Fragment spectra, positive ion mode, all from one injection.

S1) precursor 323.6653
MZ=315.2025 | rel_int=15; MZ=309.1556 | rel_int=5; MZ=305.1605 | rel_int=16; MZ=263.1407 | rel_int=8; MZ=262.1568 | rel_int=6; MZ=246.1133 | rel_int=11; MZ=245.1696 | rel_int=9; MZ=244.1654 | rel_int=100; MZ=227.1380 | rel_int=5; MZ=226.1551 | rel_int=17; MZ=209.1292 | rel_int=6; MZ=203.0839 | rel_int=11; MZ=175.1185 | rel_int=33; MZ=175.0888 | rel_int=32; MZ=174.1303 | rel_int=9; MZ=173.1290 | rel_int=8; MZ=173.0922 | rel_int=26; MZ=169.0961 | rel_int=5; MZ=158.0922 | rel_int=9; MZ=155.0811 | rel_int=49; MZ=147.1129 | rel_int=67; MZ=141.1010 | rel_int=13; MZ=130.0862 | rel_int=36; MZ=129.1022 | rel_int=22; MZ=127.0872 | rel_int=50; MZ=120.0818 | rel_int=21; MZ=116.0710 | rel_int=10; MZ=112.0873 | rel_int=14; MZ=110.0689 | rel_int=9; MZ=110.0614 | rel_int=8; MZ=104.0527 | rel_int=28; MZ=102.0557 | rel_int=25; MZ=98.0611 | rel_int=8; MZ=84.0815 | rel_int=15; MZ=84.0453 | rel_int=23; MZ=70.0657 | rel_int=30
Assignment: Low-mass fragments fit 116.0710 C5H10NO2+, 112.0873 C5H10N3+. Formula: undetermined. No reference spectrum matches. Observed at 30 s.

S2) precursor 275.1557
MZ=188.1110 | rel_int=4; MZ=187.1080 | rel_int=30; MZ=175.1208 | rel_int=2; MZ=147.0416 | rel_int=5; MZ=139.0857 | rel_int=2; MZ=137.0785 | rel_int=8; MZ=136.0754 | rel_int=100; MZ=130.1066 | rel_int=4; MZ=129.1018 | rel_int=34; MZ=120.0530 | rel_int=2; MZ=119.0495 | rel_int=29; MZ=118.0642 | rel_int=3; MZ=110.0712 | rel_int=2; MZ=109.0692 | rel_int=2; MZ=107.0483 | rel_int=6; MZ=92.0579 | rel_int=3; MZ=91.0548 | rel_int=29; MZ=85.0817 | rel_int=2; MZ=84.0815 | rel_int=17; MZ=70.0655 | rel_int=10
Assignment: Low-mass fragments fit 70.0655 C4H8N+. Formula: undetermined. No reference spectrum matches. Observed at 25 s.

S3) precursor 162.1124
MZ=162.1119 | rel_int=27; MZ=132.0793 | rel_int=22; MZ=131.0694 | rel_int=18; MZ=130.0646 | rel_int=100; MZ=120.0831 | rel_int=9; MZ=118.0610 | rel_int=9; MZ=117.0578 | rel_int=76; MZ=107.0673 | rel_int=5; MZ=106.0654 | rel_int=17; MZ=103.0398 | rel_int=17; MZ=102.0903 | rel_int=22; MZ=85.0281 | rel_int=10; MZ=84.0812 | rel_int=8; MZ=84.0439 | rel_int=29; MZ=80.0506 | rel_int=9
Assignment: The ion is C7H16NO3+. Much of the strong signal is not assigned to this ion. Observed at 17 s.

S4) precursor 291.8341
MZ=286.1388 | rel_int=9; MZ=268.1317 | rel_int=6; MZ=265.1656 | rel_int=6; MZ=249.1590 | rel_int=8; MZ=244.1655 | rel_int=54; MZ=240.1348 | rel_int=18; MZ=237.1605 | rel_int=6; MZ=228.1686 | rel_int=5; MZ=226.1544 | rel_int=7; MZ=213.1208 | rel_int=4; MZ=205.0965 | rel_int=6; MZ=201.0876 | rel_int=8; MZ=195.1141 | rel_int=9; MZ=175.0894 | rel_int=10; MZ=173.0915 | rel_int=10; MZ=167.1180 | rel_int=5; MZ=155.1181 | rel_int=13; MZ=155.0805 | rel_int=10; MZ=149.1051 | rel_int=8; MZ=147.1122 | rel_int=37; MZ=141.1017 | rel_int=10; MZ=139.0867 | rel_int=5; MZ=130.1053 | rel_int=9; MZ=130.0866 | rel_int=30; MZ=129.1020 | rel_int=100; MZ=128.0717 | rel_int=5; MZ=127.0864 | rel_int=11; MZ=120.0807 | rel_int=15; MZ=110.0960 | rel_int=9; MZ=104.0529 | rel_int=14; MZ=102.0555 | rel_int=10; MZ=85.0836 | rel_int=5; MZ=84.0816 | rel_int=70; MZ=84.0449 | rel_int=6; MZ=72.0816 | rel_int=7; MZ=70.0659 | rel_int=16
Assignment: Low-mass fragments fit 84.0449 C4H6NO+. Formula: undetermined. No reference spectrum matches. Observed at 35 s.

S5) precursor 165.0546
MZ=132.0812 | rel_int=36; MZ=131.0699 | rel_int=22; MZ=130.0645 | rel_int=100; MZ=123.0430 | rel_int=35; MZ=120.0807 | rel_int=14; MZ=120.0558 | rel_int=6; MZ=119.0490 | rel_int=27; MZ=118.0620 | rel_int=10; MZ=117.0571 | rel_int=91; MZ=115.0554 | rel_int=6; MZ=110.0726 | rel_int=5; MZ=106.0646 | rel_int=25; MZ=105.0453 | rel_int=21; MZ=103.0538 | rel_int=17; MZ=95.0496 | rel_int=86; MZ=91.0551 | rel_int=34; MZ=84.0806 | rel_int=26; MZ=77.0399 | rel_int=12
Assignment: Neutral losses: C2H2O to 123.0430, CH2O2 to 119.0490, C2H2O3 to 91.0551. Low-mass fragments fit 120.0558 C6H6N3+, 119.0490 C8H7O+, 95.0496 C6H7O+. Formula: undetermined. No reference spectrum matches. Observed at 21 s.

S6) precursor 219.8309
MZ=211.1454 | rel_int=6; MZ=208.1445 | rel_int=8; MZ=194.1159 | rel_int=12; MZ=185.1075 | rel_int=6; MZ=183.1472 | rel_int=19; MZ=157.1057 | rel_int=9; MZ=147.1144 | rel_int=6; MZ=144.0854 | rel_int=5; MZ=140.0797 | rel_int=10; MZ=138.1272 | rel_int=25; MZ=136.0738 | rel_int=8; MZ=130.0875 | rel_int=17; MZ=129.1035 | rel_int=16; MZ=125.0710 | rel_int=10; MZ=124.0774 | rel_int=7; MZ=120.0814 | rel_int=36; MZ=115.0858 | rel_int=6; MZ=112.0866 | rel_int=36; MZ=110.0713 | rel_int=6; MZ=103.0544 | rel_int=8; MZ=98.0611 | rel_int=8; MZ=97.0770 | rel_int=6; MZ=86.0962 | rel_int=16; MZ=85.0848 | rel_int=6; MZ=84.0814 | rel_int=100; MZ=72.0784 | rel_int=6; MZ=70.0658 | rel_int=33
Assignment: Formula: undetermined. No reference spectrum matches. Observed at 40 s.

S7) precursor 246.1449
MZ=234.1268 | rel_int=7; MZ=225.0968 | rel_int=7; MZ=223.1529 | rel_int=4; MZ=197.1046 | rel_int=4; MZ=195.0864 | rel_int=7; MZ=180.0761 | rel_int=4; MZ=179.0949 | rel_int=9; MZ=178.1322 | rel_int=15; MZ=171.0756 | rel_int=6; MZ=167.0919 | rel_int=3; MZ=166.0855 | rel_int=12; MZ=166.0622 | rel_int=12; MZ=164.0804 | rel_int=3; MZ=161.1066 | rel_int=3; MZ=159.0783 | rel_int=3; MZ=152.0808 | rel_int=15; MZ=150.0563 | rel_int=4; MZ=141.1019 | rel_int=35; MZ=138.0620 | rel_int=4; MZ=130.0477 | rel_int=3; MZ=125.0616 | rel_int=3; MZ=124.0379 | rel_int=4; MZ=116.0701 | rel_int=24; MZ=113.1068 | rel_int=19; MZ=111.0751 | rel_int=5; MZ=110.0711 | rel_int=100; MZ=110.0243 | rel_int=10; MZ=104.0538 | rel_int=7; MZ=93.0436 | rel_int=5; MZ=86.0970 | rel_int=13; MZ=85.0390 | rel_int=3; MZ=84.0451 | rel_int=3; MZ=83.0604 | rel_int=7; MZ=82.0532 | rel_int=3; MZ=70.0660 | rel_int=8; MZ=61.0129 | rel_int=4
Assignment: [M+H]+ of C10H19N3O4; a weak lead is Asn-Leu, CC(C)CC(NC(=O)C(N)CC(N)=O)C(=O)O or something close to it. Likely class: Carboxylic acids and derivatives. Observed at 39 s.
Ranked candidates for C10H19N3O4 [M+H]+: Asn-Leu, CC(C)CC(NC(=O)C(N)CC(N)=O)C(=O)O 0.53; something else 0.47
Peak formulas, by exact mass: 70.0660: C4H8N+; 83.0604: C4H7N2+; 86.0970: C5H12N+; 110.0243: C5H4NO2+; 110.0711: C5H8N3+; 113.1068: C6H13N2+; 116.0701: C5H10NO2+; 141.1019: C7H13N2O+; 166.0855: C9H12NO2+; 171.0756: C7H11N2O3+; 180.0761: C8H10N3O2+

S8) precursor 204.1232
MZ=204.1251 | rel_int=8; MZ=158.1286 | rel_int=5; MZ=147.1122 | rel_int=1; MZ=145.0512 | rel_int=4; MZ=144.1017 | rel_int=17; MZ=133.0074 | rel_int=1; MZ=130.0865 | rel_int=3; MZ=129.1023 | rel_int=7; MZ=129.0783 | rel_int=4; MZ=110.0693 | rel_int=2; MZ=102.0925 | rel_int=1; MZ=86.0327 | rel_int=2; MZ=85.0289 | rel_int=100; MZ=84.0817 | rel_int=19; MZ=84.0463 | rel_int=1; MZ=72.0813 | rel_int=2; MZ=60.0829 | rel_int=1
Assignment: [M]+ of C9H18NO4; a weak lead is Acetylcarnitine, CC(=O)OC(CC(=O)O)C[N+](C)(C)C or something close to it. This scan alone may not settle the call. Observed at 19 s.
Ranked candidates for C9H18NO4 [M+H]+: Acetylcarnitine, CC(=O)OC(CC(=O)O)C[N+](C)(C)C 0.30; something else 0.70
Peak formulas, by exact mass: 84.0817: C5H10N+; 85.0289: C4H5O2+; 144.1017: C7H14NO2+; 204.1251: C9H18NO4+ (precursor)

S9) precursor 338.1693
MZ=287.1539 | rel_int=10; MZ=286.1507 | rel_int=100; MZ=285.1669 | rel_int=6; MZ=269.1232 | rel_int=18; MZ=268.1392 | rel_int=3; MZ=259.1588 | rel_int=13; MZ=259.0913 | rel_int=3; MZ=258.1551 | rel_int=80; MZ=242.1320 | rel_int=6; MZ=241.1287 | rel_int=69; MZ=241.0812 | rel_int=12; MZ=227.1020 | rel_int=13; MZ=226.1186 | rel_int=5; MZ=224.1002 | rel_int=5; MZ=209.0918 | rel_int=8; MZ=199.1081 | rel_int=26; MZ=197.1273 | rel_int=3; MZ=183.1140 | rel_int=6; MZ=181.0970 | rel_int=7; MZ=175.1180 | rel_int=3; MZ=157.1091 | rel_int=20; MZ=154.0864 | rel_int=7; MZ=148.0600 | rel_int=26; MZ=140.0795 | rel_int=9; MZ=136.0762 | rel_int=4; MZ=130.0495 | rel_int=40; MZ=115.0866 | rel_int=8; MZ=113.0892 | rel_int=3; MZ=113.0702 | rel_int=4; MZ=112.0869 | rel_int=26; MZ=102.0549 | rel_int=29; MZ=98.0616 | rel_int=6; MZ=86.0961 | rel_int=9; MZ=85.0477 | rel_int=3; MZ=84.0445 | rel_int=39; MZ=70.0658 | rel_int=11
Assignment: Low-mass fragments fit 154.0864 C8H12NO2+, 115.0866 C5H11N2O+, 112.0869 C5H10N3+, 102.0549 C4H8NO2+, 86.0961 C5H12N+, 84.0445 C4H6NO+. Formula: undetermined. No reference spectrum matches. Observed at 39 s.

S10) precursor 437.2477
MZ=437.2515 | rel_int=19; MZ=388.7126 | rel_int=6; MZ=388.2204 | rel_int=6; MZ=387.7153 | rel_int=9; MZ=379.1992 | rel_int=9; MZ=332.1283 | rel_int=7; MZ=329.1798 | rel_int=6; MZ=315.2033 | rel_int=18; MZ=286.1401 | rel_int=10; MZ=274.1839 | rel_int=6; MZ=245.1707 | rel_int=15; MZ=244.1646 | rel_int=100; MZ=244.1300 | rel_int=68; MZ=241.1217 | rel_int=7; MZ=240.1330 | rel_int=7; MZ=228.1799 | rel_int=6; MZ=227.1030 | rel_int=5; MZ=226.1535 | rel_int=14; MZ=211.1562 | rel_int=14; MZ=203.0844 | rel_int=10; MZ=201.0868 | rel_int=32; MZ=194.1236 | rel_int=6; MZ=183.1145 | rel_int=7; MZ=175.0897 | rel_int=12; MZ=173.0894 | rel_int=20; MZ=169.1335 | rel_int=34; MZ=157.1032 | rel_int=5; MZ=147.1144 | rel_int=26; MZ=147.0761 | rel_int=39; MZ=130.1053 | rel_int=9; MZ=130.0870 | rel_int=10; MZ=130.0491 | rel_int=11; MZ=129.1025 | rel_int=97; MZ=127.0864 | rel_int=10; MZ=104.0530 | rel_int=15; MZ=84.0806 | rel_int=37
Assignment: Low-mass fragments fit 169.1335 C9H17N2O+, 147.0761 C5H11N2O3+, 127.0864 C6H11N2O+, 84.0806 C5H10N+. Formula: undetermined. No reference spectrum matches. Observed at 34 s.

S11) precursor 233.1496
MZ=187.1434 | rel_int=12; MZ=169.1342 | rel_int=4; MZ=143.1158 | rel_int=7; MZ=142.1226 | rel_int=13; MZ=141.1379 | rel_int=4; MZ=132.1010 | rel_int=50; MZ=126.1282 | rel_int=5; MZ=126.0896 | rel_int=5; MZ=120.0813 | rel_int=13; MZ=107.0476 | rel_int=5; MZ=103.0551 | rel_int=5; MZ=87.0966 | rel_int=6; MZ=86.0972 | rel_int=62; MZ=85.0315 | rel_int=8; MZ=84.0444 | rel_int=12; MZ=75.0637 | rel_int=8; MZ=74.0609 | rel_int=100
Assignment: [M+H]+ of C10H20N2O4; a weak lead is Threonylleucine, CC(C)CC(NC(=O)C(N)C(C)O)C(=O)O or something close to it. Observed at 41 s.
Ranked candidates for C10H20N2O4 [M+H]+: Threonylleucine, CC(C)CC(NC(=O)C(N)C(C)O)C(=O)O 0.51; Thr-Ile, CCC(C)C(NC(=O)C(N)C(C)O)C(=O)O 0.07; something else 0.42
Peak formulas, by exact mass: 74.0609: C3H8NO+; 84.0444: C4H6NO+; 86.0972: C5H12N+; 103.0551: C8H7+; 126.1282: C8H16N+; 132.1010: C6H14NO2+; 141.1379: C8H17N2+; 142.1226: C8H16NO+; 169.1342: C9H17N2O+; 187.1434: C9H19N2O2+

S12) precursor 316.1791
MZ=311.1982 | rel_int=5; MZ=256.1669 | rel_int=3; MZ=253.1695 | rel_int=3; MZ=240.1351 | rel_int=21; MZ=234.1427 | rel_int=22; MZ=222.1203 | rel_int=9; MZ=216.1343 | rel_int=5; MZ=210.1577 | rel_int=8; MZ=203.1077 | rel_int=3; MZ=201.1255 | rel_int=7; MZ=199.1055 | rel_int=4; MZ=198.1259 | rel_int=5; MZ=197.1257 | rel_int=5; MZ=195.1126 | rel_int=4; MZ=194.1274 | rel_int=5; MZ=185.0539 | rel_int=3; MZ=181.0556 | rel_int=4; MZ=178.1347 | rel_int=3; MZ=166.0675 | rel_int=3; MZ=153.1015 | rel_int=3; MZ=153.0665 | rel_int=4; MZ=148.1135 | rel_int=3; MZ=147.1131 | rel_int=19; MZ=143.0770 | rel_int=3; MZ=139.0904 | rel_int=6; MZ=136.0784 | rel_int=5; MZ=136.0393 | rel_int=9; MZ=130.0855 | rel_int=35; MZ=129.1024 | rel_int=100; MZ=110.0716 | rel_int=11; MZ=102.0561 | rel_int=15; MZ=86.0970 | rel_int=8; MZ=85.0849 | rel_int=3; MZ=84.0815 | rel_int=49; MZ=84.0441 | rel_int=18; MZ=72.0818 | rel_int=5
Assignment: Low-mass fragments fit 147.1131 C6H15N2O2+, 110.0716 C5H8N3+, 84.0441 C4H6NO+. Formula: undetermined. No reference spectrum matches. Observed at 45 s.

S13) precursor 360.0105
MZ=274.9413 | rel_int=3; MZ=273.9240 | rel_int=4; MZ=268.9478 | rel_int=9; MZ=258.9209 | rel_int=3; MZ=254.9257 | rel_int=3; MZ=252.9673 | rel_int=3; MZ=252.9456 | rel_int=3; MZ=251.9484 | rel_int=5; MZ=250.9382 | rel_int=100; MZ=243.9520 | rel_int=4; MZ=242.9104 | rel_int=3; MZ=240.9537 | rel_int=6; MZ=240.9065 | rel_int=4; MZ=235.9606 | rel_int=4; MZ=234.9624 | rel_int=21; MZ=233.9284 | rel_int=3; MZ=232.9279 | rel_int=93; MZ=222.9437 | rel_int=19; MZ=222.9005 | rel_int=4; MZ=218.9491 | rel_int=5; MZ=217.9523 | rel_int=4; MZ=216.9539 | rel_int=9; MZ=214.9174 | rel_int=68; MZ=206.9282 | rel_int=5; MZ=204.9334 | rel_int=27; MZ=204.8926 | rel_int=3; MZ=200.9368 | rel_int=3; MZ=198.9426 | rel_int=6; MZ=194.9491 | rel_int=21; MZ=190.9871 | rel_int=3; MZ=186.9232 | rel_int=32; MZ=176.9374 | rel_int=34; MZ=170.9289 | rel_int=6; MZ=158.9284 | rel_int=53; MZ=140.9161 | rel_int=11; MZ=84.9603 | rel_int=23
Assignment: Likely inorganic or metal-containing ion. Observed at 13 s.

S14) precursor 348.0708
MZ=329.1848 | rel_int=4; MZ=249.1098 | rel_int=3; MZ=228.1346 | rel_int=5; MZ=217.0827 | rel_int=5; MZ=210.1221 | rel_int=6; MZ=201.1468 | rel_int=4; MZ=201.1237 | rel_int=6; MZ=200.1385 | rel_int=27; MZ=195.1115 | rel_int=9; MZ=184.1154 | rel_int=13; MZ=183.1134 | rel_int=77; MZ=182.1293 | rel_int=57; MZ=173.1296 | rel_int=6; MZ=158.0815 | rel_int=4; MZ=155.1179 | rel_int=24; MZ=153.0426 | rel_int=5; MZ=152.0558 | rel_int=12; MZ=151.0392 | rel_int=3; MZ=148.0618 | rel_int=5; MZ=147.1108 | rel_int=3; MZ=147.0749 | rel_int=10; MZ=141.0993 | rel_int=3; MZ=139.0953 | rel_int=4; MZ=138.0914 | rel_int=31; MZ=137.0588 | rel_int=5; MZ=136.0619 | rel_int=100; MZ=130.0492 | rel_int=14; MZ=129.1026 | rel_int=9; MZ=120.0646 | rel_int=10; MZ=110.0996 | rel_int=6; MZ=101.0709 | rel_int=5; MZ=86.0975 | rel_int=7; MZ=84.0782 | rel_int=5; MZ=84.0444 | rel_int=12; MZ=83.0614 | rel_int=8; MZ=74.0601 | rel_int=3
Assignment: [M+H]+ of C10H14N5O7P; best candidate, uncertain: 3'-AMP, Nc1ncnc2c1ncn2C1OC(CO)C(OP(=O)(O)O)C1O. This scan alone may not settle the call. Observed at 20 s.
Ranked candidates for C10H14N5O7P [M+H]+: 3'-AMP, Nc1ncnc2c1ncn2C1OC(CO)C(OP(=O)(O)O)C1O 0.66; adenosine 5'-monophosphate, Nc1ncnc2c1ncn2C1OC(COP(=O)(O)O)C(O)C1O 0.08; 2'-Adenylic acid, Nc1ncnc2c1ncn2C1OC(CO)C(O)C1OP(=O)(O)O 0.07; something else 0.19
Peak formulas, by exact mass: 83.0614: C4H7N2+; 84.0444: C4H6NO+; 86.0975: C5H12N+; 101.0709: C4H9N2O+; 130.0492: C5H8NO3+; 136.0619: C5H6N5+; 148.0618: C6H6N5+; 153.0426: C3H10N2O3P+; 155.1179: C8H15N2O+; 158.0815: C7H12NO3+; 183.1134: C9H15N2O2+

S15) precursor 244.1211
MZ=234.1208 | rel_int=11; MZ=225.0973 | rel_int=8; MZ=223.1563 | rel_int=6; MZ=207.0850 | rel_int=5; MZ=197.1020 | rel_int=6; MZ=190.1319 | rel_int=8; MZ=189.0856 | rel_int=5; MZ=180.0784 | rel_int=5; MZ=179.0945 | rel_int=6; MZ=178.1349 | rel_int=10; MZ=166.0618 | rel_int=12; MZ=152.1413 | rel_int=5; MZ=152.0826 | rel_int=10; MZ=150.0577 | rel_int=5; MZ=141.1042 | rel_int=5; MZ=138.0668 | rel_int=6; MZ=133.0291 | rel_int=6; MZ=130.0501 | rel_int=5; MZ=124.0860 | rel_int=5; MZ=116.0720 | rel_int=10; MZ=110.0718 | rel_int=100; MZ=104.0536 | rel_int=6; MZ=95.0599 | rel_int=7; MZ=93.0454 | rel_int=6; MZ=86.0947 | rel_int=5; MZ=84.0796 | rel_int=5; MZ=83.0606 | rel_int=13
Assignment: Low-mass fragments fit 138.0668 C6H8N3O+, 110.0718 C5H8N3+, 83.0606 C4H7N2+. Formula: undetermined. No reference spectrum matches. Observed at 41 s.

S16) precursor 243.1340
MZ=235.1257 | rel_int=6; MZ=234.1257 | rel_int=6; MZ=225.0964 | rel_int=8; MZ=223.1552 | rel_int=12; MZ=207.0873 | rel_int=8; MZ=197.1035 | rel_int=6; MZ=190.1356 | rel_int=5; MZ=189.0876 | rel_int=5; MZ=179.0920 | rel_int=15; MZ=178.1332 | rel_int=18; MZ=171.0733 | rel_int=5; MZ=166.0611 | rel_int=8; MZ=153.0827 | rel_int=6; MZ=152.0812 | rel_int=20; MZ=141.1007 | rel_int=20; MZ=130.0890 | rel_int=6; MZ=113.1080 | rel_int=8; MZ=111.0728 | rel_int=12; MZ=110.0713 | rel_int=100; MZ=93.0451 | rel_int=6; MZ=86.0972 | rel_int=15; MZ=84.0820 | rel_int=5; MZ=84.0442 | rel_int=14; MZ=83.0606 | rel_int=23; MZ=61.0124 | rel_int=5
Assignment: The ion is C11H19N2O4+. This scan alone may not settle the call. Observed at 39 s.

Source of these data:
Organism: Mus musculus
Instrument: impact
Sample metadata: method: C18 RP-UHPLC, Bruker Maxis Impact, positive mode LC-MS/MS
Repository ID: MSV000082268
